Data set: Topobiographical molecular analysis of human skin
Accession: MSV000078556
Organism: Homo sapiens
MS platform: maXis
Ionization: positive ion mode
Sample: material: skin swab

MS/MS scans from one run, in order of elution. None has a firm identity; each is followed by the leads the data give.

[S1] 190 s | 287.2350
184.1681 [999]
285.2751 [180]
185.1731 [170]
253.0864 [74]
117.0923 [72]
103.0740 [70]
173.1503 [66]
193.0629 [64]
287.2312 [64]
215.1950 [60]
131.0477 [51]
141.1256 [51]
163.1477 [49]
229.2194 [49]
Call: Tentative composition C15H31N2O3+. Class: Carboxylic acids and derivatives. This scan alone may not settle the call. Estimated probability 0.72.
Peaks: m/z 103.0740 C5H11O2+ (C10H20N2O lost); m/z 131.0477 C9H7O+ (C6H24N2O2 lost); m/z 141.1256 C9H17O+ (C6H14N2O2 lost); m/z 163.1477 C12H19+ (C3H12N2O3 lost); m/z 184.1681 C11H22NO+ (C4H9NO2 lost); m/z 287.2312 precursor
Ranked candidates for C15H30N2O3 [M+H]+: carboxymethyl-dimethyl-[3-(octanoylamino)propyl]azanium, CCCCCCCC(=O)NCCC[N+](C)(C)CC(=O)[O-] (29%); none of these (71%)

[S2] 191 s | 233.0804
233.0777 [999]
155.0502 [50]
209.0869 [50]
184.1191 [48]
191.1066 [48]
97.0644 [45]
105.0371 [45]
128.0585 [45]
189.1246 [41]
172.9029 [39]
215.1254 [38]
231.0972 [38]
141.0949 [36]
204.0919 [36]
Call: Ion formula C11H14NaO4+; adduct and structure open. Another ion of the same compound would help confirm this.

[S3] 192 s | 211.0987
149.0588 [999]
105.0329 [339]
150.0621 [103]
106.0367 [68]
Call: [M+H]+ of C11H14O4, probably 2-(2-Hydroxyethoxy)ethyl benzoate, O=C(OCCOCCO)c1ccccc1. Class: Benzene and substituted derivatives. Estimated probability 0.76.
Peaks: m/z 105.0329 C7H5O+ benzoyl; m/z 149.0588 C9H9O2+ (piece *CCOC(=O)c1ccccc1)
Ranked candidates for C11H14O4 [M+H]+: 2-(2-Hydroxyethoxy)ethyl benzoate, O=C(OCCOCCO)c1ccccc1 (76%); none of these (24%)

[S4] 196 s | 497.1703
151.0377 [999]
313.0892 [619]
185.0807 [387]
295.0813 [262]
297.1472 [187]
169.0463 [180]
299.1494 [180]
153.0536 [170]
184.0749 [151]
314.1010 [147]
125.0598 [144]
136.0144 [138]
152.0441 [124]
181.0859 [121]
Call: C23H29O12+; most likely C23H28O12 as [M+H]+. No structure assigned. Estimated probability 0.71.
Peaks: m/z 125.0598 C7H9O2+; m/z 151.0377 C8H7O3+; m/z 153.0536 C8H9O3+; m/z 181.0859 C10H13O3+; m/z 185.0807 C9H13O4+; m/z 295.0813 C14H15O7+; m/z 297.1472 C19H21O3+; m/z 299.1494 C15H23O6+ (C8H6O6 lost); m/z 313.0892 C14H17O8+ (C9H12O4 lost)
Ranked candidates for C23H28O12 [M+H]+: COc1cc(C(=O)OCC2OC(Oc3cc(OC)c(OC)c(OC)c3)C(O)C(O)C2O)ccc1O (15%); none of these (85%)

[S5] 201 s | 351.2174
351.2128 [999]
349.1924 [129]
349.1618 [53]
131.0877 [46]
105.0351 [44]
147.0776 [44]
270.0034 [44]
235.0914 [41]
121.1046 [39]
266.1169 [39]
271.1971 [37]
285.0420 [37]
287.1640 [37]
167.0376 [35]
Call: Tentative composition C20H31O5+. This scan alone may not settle the call.

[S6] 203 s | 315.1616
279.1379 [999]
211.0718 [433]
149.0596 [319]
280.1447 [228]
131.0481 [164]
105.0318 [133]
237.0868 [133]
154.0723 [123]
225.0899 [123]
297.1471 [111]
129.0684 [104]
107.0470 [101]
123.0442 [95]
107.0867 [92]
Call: Tentative composition C19H23O4+. Estimated probability 0.83.
Peaks: m/z 105.0318 C7H5O+; m/z 107.0470 C7H7O+; m/z 107.0867 C8H11+; m/z 123.0442 C7H7O2+ (C12H16O2 lost); m/z 129.0684 C10H9+ (C9H14O4 lost); m/z 131.0481 C9H7O+ (C10H16O3 lost); m/z 149.0596 C9H9O2+ (C10H14O2 lost); m/z 211.0718 C14H11O2+ (C5H12O2 lost); m/z 225.0899 C15H13O2+ (C4H10O2 lost); m/z 279.1379 C19H19O2+ (2 H2O lost); m/z 297.1471 C19H21O3+ (H2O lost)

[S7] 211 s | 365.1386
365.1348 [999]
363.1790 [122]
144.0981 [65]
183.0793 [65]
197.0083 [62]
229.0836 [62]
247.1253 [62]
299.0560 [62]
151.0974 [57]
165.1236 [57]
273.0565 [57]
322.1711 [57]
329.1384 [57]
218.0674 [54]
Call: Tentative composition C20H22NaO5+. Another ion of the same compound would help confirm this.

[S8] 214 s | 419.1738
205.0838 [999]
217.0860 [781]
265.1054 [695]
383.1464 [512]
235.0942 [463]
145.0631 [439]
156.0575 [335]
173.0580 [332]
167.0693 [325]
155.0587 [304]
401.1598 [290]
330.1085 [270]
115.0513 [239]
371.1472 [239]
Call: Likely metal adduct ion. Estimated probability 0.55.

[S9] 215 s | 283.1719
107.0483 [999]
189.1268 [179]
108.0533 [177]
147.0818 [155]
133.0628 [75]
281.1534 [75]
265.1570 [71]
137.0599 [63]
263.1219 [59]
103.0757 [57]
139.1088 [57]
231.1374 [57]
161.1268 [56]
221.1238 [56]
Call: Tentative composition C19H23O2+. Estimated probability 0.81.
Peaks: m/z 103.0757 C5H11O2+ (C14H12 lost); m/z 107.0483 C7H7O+ (C12H16O lost); m/z 133.0628 C9H9O+ (C10H14O lost); m/z 137.0599 C8H9O2+ (C11H14 lost); m/z 189.1268 C13H17O+ (C6H6O lost); m/z 231.1374 C15H19O2+ (C4H4 lost); m/z 265.1570 C19H21O+ (H2O lost)

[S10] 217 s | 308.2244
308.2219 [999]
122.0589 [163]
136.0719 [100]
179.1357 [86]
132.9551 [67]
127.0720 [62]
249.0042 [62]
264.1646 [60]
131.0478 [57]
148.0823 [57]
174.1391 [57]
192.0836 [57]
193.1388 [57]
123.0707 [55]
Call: Tentative composition C18H30NO3+. This scan alone may not settle the call.

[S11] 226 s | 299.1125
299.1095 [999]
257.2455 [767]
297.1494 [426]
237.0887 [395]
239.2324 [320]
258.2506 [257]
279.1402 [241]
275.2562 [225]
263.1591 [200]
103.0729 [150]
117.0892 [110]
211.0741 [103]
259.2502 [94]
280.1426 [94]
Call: Tentative composition C12H20NaO7+. Another ion of the same compound would help confirm this. Some main peaks are unassigned, so the spectrum may be mixed.

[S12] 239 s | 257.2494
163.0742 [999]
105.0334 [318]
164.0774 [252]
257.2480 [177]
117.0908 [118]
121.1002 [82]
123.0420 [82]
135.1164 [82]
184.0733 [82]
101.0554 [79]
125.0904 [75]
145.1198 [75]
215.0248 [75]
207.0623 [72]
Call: Tentative composition C16H33O2+. This scan alone may not settle the call. Some main peaks are unassigned, so the spectrum may be mixed.

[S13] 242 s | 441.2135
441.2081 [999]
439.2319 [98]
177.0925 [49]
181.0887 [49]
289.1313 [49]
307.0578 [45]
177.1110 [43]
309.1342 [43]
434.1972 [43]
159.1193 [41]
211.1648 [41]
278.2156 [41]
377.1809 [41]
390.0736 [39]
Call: Ion formula C20H34NaO9+; adduct and structure open. Another ion of the same compound would help confirm this.

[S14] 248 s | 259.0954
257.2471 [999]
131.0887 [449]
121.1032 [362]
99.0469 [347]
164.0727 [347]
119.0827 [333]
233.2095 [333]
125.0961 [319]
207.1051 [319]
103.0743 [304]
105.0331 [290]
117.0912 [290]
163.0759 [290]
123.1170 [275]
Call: Tentative composition C13H16NaO4+. Another ion of the same compound would help confirm this.

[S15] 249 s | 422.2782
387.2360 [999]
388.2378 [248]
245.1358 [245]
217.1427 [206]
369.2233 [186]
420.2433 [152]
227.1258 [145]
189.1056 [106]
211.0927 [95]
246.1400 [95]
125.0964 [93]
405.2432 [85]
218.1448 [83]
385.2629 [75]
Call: Tentative composition C20H40NO8+.
Peaks: m/z 125.0964 C8H13O+; m/z 217.1427 C11H21O4+; m/z 227.1258 C12H19O4+ (C8H21NO4 lost); m/z 245.1358 C12H21O5+ (C8H19NO3 lost); m/z 369.2233 C20H33O6+ (2 H2O + NH3 lost); m/z 387.2360 C20H35O7+ (H2O + NH3 lost); m/z 405.2432 C20H37O8+ (NH3 lost)

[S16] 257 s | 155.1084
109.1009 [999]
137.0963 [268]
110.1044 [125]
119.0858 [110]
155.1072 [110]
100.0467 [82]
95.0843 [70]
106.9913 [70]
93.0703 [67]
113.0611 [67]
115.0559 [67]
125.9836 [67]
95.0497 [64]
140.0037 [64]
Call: C9H15O2+; most likely C9H14O2 as [M+H]+. No structure assigned. Estimated probability 0.83.
Peaks: m/z 93.0703 C7H9+ (C2H6O2 lost); m/z 95.0497 C6H7O+ (C3H8O lost); m/z 95.0843 C7H11+ (C2H4O2 lost); m/z 109.1009 C8H13+ (CH2O2 lost); m/z 119.0858 C9H11+ (2 H2O lost); m/z 137.0963 C9H13O+ (H2O lost); m/z 155.1072 precursor

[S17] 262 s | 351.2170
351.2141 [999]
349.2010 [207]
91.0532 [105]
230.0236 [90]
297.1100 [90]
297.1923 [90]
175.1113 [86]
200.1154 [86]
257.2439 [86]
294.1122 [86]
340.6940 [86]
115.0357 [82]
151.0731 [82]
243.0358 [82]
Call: Tentative composition C18H32NaO5+. Another ion of the same compound would help confirm this.

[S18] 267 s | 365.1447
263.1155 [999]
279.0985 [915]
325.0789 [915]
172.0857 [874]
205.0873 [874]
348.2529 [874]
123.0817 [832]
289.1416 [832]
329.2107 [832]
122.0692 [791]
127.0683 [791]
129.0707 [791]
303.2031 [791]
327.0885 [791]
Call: Tentative composition C19H22N2NaO4+. Another ion of the same compound would help confirm this.

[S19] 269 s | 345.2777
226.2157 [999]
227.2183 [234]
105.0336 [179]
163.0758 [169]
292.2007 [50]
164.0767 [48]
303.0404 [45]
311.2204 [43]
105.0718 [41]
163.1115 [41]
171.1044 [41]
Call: Likely CCCCCCCCCCCC(=O)NCCN(CCO)CC(=O)O or a close isomer (C18H36N2O4, [M+H]+). Estimated probability 0.72.
Peaks: m/z 105.0336 C7H5O+; m/z 163.0758 C10H11O2+ (C8H26N2O2 lost); m/z 163.1115 C11H15O+ (C7H22N2O3 lost); m/z 226.2157 C14H28NO+ (C4H9NO3 lost)
Ranked candidates for C18H36N2O4 [M+H]+: CCCCCCCCCCCC(=O)NCCN(CCO)CC(=O)O (72%); none of these (28%)

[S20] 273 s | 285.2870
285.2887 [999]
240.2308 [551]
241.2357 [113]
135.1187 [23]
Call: Tentative composition C17H37N2O+. This scan alone may not settle the call. Estimated probability 0.63.
Peaks: m/z 240.2308 C15H30NO+ (C2H7N lost); m/z 285.2887 precursor
Ranked candidates for C17H36N2O [M+H]+: N-[2-(dimethylamino)ethyl]tridecanamide, CCCCCCCCCCCCC(=O)NCCN(C)C (7%); N-[3-(Dimethylamino)propyl]dodecanamide, CCCCCCCCCCCC(=O)NCCCN(C)C (7%); N-[3-(ethylamino)propyl]dodecanamide, CCCCCCCCCCCC(=O)NCCCNCC (4%); none of these (82%)

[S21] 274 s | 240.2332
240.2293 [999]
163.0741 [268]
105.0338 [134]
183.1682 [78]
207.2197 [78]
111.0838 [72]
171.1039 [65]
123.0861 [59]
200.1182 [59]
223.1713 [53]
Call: Tentative composition C15H30NO+. May be an in-source fragment.

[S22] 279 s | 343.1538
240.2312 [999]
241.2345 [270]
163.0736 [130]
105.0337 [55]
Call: Tentative composition C20H23O5+. Some main peaks are unassigned, so the spectrum may be mixed.

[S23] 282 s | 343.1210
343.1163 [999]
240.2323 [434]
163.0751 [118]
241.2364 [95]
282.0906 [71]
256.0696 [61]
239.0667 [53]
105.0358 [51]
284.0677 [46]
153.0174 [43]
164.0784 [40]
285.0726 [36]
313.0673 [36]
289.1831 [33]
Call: Likely metal adduct ion. Estimated probability 0.53.

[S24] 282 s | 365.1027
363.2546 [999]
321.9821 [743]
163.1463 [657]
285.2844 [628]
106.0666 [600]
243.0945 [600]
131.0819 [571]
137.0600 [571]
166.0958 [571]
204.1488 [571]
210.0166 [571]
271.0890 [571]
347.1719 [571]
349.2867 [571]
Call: Tentative composition C19H18NaO6+. This scan alone may not settle the call.

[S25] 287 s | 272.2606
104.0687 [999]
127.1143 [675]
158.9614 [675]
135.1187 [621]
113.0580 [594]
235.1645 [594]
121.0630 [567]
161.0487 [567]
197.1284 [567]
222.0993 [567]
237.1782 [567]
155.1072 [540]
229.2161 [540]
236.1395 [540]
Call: Tentative composition C16H34NO2+. This scan alone may not settle the call.

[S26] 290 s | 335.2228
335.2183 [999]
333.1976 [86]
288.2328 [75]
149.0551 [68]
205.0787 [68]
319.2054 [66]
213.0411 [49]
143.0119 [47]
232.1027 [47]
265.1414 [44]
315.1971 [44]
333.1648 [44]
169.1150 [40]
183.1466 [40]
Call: Tentative composition C20H31O4+. This scan alone may not settle the call.

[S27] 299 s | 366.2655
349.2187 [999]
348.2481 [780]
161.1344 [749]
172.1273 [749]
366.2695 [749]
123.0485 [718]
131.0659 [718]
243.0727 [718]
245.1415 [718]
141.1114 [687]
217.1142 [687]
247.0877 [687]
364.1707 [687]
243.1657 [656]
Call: Tentative composition C21H36NO4+. This scan alone may not settle the call.

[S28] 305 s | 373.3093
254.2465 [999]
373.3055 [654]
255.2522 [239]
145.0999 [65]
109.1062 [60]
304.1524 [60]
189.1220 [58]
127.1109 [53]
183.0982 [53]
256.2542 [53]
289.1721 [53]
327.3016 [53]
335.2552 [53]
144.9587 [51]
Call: Likely CCCCCCCCCCCCCC(=O)NCCN(CCO)CC(=O)O or a close isomer (C20H40N2O4, [M+H]+). This scan alone may not settle the call. Estimated probability 0.70.
Peaks: m/z 127.1109 C8H15O+; m/z 145.0999 C11H13+; m/z 189.1220 C8H17N2O3+ (C12H24O lost); m/z 254.2465 C16H32NO+ (C4H9NO3 lost); m/z 327.3016 C19H39N2O2+ (CH2O2 lost); m/z 373.3055 precursor
Ranked candidates for C20H40N2O4 [M+H]+: CCCCCCCCCCCCCC(=O)NCCN(CCO)CC(=O)O (70%); none of these (30%)

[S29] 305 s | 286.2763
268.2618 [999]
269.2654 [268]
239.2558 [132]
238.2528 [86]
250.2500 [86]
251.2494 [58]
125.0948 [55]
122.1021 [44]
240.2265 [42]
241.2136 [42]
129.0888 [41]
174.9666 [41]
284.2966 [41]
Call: Tentative composition C17H36NO2+. This scan alone may not settle the call. Estimated probability 0.81.
Peaks: m/z 125.0948 C8H13O+ (C9H23NO lost); m/z 129.0888 C7H13O2+ (C10H23N lost); m/z 238.2528 C16H32N+ (CH4O2 lost); m/z 241.2136 C15H29O2+ (C2H7N lost); m/z 250.2500 C17H32N+ (2 H2O lost); m/z 268.2618 C17H34NO+ (H2O lost)
